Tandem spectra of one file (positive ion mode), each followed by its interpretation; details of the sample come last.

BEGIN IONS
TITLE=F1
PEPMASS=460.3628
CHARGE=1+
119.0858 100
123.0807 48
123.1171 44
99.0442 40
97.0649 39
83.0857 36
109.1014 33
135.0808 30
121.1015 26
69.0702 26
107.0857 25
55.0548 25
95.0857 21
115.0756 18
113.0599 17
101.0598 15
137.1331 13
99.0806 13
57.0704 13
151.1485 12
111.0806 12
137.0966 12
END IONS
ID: Best ion formula, uncertain: C25H50NO6+. Another ion of the same compound would help confirm this. It comes off at 340 s.
Annotated peaks: 55.0548 C4H7+; 57.0704 C4H9+; 69.0702 C5H9+; 83.0857 C6H11+; 95.0857 C7H11+; 97.0649 C6H9O+; 99.0442 C5H7O2+; 99.0806 C6H11O+; 101.0598 C5H9O2+; 107.0857 C8H11+; 109.1014 C8H13+; 111.0806 C7H11O+; 113.0599 C6H9O2+; 115.0756 C6H11O2+; 119.0858 C9H11+; 123.1171 C9H15+; 135.0808 C9H11O+; 137.1331 C10H17+; 151.1485 C11H19+

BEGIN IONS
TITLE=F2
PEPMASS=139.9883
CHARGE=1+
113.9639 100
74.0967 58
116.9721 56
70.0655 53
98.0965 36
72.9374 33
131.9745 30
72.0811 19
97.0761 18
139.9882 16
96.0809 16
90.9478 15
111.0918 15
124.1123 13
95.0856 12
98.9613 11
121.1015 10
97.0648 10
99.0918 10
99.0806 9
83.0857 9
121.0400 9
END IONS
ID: Reads as inorganic or metal-containing ion. This scan alone may not settle the call. It comes off at 342 s.

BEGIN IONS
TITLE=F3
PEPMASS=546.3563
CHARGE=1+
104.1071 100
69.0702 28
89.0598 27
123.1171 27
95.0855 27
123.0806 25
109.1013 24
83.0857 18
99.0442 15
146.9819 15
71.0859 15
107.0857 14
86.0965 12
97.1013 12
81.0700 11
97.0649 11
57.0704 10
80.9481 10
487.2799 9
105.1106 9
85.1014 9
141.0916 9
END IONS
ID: A weak lead: LPC 18:0, C26H54NO7P, [M+Na]+. It comes off at 349 s.
Annotated peaks: 57.0704 C4H9+; 69.0702 C5H9+; 71.0859 C5H11+; 81.0700 C6H9+; 83.0857 C6H11+; 85.1014 C6H13+; 86.0965 C5H12N+; 95.0855 C7H11+; 97.0649 C6H9O+; 97.1013 C7H13+; 99.0442 C5H7O2+; 104.1071 C5H14NO+; 107.0857 C8H11+; 109.1013 C8H13+; 123.1171 C9H15+; 141.0916 C8H13O2+; 146.9819 C2H5NaO4P+; 487.2799 C23H45NaO7P+ (loss of C3H9N)

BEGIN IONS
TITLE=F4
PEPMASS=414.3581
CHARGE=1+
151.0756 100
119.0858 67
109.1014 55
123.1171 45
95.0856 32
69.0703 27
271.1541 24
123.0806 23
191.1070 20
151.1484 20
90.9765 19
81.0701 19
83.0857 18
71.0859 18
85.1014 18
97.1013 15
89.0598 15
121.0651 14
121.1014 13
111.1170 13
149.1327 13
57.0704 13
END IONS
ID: C24H48NO4+; most likely C24H44O4 as [M+NH4]+. No structure assigned. This scan alone may not settle the call. It comes off at 354 s.
Annotated peaks: 57.0704 C4H9+; 69.0703 C5H9+; 71.0859 C5H11+; 81.0701 C6H9+; 83.0857 C6H11+; 85.1014 C6H13+; 95.0856 C7H11+; 97.1013 C7H13+; 109.1014 C8H13+; 111.1170 C8H15+; 119.0858 C9H11+; 121.0651 C8H9O+; 123.1171 C9H15+; 149.1327 C11H17+; 151.0756 C9H11O2+; 151.1484 C11H19+; 191.1070 C12H15O2+

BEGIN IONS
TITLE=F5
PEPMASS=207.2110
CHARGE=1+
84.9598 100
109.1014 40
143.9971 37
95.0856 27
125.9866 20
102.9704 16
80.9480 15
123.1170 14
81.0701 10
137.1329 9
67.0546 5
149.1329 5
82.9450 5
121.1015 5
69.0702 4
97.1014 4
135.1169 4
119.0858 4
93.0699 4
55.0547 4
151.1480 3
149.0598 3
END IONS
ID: Best ion formula, uncertain: C15H27+. The call may need more than this one scan. Much of the strong signal is not assigned to this ion. It comes off at 342 s.

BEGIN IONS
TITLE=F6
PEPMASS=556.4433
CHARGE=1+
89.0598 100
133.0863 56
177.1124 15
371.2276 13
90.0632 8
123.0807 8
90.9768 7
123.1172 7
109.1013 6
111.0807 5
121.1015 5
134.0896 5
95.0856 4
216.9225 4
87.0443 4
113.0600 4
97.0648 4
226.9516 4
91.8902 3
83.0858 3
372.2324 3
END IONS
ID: [M+NH4]+ of C28H58O9; probably Octaethylene glycol monododecyl ether, CCCCCCCCCCCCOCCOCCOCCOCCOCCOCCOCCOCCO or a near isomer. Class: Organooxygen compounds. It comes off at 354 s.
Annotated peaks: 87.0443 C4H7O2+; 89.0598 C4H9O2+; 95.0856 C7H11+; 109.1013 C8H13+; 111.0807 C7H11O+; 113.0600 C6H9O2+; 123.1172 C9H15+; 133.0863 C6H13O3+; 177.1124 C8H17O4+; 371.2276 C16H35O9+ (loss of C12H27N)
Candidates for C28H58O9 [M+NH4]+, with the chance of each: Octaethylene glycol monododecyl ether, CCCCCCCCCCCCOCCOCCOCCOCCOCCOCCOCCOCCO (0.71); none of these (0.29)

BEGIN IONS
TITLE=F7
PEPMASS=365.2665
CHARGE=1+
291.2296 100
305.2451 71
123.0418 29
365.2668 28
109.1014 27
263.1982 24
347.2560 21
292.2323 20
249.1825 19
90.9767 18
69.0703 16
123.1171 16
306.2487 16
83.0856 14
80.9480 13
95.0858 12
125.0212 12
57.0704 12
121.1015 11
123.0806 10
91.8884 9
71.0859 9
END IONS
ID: C20H38NaO4+; most likely C20H38O4 as [M+Na]+. No structure assigned. It comes off at 342 s.
Annotated peaks: 57.0704 C4H9+; 69.0703 C5H9+; 71.0859 C5H11+; 83.0856 C6H11+; 95.0858 C7H11+; 109.1014 C8H13+; 123.0418 C5H8NaO2+; 123.1171 C9H15+; 125.0212 C4H6NaO3+; 249.1825 C14H26NaO2+ (loss of C6H12O2); 263.1982 C15H28NaO2+ (loss of C5H10O2); 291.2296 C17H32NaO2+ (loss of C3H6O2); 305.2451 C18H34NaO2+ (loss of C2H4O2); 347.2560 C20H36NaO3+ (loss of H2O); 365.2668 C20H38NaO4+ (precursor)

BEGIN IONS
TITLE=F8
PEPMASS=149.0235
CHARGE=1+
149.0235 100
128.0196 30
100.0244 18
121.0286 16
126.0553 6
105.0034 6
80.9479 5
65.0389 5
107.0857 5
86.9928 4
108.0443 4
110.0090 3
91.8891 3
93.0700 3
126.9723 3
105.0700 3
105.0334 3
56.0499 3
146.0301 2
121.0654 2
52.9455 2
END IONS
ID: Ion formula C8H5O3+; adduct and structure open. This scan alone may not settle the call. It comes off at 345 s.

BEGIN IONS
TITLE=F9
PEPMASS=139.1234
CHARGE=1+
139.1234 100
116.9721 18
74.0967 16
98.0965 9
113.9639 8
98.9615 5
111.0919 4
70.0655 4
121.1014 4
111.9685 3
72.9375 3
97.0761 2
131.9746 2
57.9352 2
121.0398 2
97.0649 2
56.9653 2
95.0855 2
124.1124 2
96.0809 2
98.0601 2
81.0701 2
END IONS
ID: Best ion formula, uncertain: C8H15N2+. The call may need more than this one scan. It comes off at 350 s.

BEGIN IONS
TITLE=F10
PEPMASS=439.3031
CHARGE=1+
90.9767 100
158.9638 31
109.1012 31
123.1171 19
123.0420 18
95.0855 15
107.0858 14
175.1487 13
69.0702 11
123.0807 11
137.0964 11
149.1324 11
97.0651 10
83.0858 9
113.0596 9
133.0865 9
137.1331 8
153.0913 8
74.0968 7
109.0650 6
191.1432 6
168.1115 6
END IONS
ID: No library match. No confident formula. Small ions: 149.1324 C11H17+, 137.1331 C10H17+, 133.0865 C6H13O3+, 123.1171 C9H15+, 109.1012 C8H13+, 109.0650 C7H9O+, 107.0858 C8H11+, 97.0651 C6H9O+, 95.0855 C7H11+, 83.0858 C6H11+, 74.0968 C4H12N+, 69.0702 C5H9+. It comes off at 343 s.

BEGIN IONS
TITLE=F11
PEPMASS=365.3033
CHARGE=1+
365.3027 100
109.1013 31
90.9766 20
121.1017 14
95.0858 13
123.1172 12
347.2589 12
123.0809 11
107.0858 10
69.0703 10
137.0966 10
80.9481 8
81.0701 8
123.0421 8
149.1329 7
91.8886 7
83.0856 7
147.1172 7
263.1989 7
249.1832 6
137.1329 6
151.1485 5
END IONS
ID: Best ion formula, uncertain: C21H42NaO3+. It comes off at 336 s.
Annotated peaks: 69.0703 C5H9+; 81.0701 C6H9+; 83.0856 C6H11+; 95.0858 C7H11+; 107.0858 C8H11+; 109.1013 C8H13+; 123.0421 C5H8NaO2+; 123.1172 C9H15+; 137.1329 C10H17+; 147.1172 C11H15+; 149.1329 C11H17+; 151.1485 C11H19+; 249.1832 C14H26NaO2+ (loss of C7H16O); 263.1989 C15H28NaO2+ (loss of C6H14O); 365.3027 C21H42NaO3+ (precursor)

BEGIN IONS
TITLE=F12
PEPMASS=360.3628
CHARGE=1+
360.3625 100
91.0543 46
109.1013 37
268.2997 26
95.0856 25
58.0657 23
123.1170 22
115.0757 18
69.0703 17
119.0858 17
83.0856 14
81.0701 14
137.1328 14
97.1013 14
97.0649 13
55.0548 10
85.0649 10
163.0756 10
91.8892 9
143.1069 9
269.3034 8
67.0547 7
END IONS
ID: Best ion formula, uncertain: C25H46N+. It comes off at 351 s.
Annotated peaks: 55.0548 C4H7+; 58.0657 C3H8N+; 67.0547 C5H7+; 69.0703 C5H9+; 81.0701 C6H9+; 83.0856 C6H11+; 91.0543 C7H7+; 95.0856 C7H11+; 97.1013 C7H13+; 109.1013 C8H13+; 119.0858 C9H11+; 123.1170 C9H15+; 137.1328 C10H17+; 268.2997 C18H38N+ (loss of C7H8); 360.3625 C25H46N+ (precursor)
Candidates, with the chance of each: Cetalkonium, CCCCCCCCCCCCCCCC[N+](C)(C)Cc1ccccc1 as [M]+ (0.24); CC(C)CCCC(C)C1CCC2C3CCC4NCCC4(C)C3CCC12C as [M+H]+ (0.03); none of these (0.73)

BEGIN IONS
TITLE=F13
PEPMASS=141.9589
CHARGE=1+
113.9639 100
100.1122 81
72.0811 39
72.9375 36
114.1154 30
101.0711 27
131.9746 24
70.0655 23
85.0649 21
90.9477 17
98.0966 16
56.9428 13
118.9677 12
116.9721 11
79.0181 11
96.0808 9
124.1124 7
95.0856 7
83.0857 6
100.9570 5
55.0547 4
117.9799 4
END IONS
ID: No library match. No confident formula. Mass differences fit CO to 113.9639. It comes off at 344 s.

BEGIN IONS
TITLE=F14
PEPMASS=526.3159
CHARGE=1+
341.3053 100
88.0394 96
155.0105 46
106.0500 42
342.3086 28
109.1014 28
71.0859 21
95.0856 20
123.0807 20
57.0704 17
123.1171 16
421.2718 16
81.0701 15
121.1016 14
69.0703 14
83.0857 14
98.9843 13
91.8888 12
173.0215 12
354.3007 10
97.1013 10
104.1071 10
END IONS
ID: A weak lead: LPS 18:0, C24H48NO9P, [M+H]+. It comes off at 353 s.
Annotated peaks: 57.0704 C4H9+; 69.0703 C5H9+; 71.0859 C5H11+; 81.0701 C6H9+; 83.0857 C6H11+; 88.0394 C3H6NO2+; 95.0856 C7H11+; 97.1013 C7H13+; 98.9843 H4O4P+; 104.1071 C5H14NO+; 106.0500 C3H8NO3+; 109.1014 C8H13+; 123.1171 C9H15+; 155.0105 C3H8O5P+; 173.0215 C3H10O6P+; 341.3053 C21H41O3+ (loss of C3H8NO6P); 354.3007 C21H40NO3+ (loss of C3H9O6P); 421.2718 C21H42O6P+ (loss of C3H7NO3)

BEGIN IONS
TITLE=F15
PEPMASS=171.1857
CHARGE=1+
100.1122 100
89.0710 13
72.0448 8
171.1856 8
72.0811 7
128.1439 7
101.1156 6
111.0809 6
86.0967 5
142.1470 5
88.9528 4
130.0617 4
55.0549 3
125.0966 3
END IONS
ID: C10H23N2+; most likely C10H22N2 as [M+H]+. No structure assigned. It comes off at 345 s.
Annotated peaks: 72.0811 C4H10N+ (loss of C6H13N); 86.0967 C5H12N+ (loss of C5H11N); 100.1122 C6H14N+ (loss of C4H9N); 128.1439 C8H18N+ (loss of C2H5N); 171.1856 C10H23N2+ (precursor)

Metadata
Species: Mus musculus
Mass spectrometer: Q Exactive
Preparation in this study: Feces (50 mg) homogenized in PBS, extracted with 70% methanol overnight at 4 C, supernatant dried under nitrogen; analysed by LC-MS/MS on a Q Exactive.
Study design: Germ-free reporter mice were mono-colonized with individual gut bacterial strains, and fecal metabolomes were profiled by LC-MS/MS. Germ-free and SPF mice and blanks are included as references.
Treatment: mono-colonized with Closhidium histolytica
Material: feces
Title: Mono-Colonized GF Reporter Mice
MassIVE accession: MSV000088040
